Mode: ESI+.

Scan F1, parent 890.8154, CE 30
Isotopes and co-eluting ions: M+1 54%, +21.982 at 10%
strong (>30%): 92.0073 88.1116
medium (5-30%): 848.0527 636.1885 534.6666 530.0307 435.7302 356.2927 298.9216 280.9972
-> Composition C56H108NO6+; not identified further. Much of the strong signal is not assigned to this ion. Elutes at 28.1 min.

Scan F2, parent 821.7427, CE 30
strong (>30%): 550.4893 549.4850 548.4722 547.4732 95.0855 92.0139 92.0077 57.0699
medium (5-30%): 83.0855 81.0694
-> Composition C51H98NO6+; not identified further. The selected precursor is its M+1 isotope peak. Elutes at 28.1 min.

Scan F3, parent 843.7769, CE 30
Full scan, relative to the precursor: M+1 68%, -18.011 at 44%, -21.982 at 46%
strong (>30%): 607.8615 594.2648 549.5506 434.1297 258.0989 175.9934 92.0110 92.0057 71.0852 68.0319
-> Tentative composition C53H104NaO5+. Another ion of the same compound would help confirm this. Elutes at 28.5 min.

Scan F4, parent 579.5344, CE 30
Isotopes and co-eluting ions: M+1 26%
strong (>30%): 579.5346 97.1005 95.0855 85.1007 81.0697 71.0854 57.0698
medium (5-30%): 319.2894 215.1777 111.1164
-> Fragments: 71.0854 C5H11+, 57.0698 C4H9+. Ion C37H71O4+, likely [M+H-H2O]+ of C37H72O5; structure open. Likely class: Glycerolipids. Elutes at 28.5 min.

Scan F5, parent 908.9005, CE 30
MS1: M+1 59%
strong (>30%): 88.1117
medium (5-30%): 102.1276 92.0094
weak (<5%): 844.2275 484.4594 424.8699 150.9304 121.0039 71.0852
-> Fragments with one fitting formula: 102.1276 C6H16N+, 88.1117 C5H14N+. Elutes at 28.5 min.

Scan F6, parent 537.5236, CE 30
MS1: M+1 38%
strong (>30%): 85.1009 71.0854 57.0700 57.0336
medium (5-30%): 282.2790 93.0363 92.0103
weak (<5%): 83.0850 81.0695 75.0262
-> Fragment formulas: 85.1009 C6H13+, 83.0850 C6H11+, 81.0695 C6H9+, 71.0854 C5H11+, 57.0700 C4H9+, 57.0336 C3H5O+. Tentative composition C35H69O3+. Elutes at 28.5 min.

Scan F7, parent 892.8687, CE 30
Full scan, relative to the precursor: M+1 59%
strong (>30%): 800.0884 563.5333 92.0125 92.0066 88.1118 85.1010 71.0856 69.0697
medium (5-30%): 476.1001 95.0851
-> Main product ions: 85.1010 C6H13+, 71.0856 C5H11+. Tentative composition C57H114NO5+. Likely class: Glycerolipids. Elutes at 29.3 min.

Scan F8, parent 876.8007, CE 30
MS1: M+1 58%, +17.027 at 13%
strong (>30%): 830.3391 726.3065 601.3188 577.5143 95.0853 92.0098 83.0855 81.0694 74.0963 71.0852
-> Fragments: 95.0853 C7H11+, 83.0855 C6H11+, 81.0694 C6H9+, 71.0852 C5H11+. Tentative composition C55H106NO6+. Elutes at 29.6 min.

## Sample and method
Species: Mus musculus
Acquired on: Thermo Q Exactive Orbitrap
This injection: treatment: even-chain fatty acid mix (FA 16:0, FA 16:1(9Z)); genotype: wild type; material: differentiated adipocytes (cultured cells); time: 96 h; strain: 3T3-L1; dose: 100 uM
Project: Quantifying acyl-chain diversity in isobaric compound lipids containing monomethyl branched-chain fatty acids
